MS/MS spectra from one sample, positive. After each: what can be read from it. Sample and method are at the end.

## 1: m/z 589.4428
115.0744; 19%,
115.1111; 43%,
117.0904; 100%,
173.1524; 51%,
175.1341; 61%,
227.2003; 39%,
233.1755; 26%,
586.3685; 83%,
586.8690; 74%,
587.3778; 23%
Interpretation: Low-mass fragments fit 117.0904 C6H13O2+, 115.1111 C7H15O+. No confident formula. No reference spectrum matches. Observed at 8.4 min.

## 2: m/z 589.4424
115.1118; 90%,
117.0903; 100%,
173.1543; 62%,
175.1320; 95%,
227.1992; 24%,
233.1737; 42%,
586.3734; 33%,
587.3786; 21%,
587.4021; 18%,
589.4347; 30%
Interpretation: Low-mass fragments fit 115.1118 C7H15O+. Ranked ion formulas (unconfirmed): C31H61N2O8+ 0.22. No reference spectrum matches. Observed at 8.4 min.

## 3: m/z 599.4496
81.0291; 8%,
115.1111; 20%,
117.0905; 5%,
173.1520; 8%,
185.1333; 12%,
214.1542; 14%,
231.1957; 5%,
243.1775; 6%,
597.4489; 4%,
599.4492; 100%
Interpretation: Low-mass fragments fit 117.0905 C6H13O2+, 115.1111 C7H15O+. No confident formula. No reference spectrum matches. Observed at 8.5 min.

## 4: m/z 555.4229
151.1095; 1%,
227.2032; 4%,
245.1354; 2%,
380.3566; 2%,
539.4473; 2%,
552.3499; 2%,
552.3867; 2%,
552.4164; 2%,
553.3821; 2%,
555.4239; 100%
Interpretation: Best ion formula, uncertain: C30H60NaO7+. Observed at 8.5 min.

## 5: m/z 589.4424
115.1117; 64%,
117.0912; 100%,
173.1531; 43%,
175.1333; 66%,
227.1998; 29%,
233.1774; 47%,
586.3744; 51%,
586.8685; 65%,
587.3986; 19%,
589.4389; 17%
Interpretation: Low-mass fragments fit 173.1531 C10H21O2+, 117.0912 C6H13O2+, 115.1117 C7H15O+. No confident formula. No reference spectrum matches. Observed at 8.4 min.

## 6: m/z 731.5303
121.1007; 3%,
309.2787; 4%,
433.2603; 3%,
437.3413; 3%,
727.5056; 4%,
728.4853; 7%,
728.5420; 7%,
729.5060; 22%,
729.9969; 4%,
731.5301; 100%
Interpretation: Low-mass fragments fit 121.1007 C9H13+. No confident formula. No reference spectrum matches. Observed at 8.4 min.

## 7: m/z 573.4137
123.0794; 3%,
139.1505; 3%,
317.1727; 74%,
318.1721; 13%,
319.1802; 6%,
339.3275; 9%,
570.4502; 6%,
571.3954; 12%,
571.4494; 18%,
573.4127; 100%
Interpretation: Best ion formula, uncertain: C35H57O6+. A better scan would help confirm this. Observed at 8.5 min.
Assigned peaks: 573.4127 = C35H57O6+ precursor | 317.1727 = C19H25O4+ | 123.0794 = C8H11O+

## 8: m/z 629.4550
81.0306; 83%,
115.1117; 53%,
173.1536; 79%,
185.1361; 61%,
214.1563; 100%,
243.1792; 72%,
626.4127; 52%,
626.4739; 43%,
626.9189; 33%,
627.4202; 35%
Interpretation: Low-mass fragments fit 173.1536 C10H21O2+, 115.1117 C7H15O+. No confident formula. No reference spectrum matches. Observed at 8.5 min.
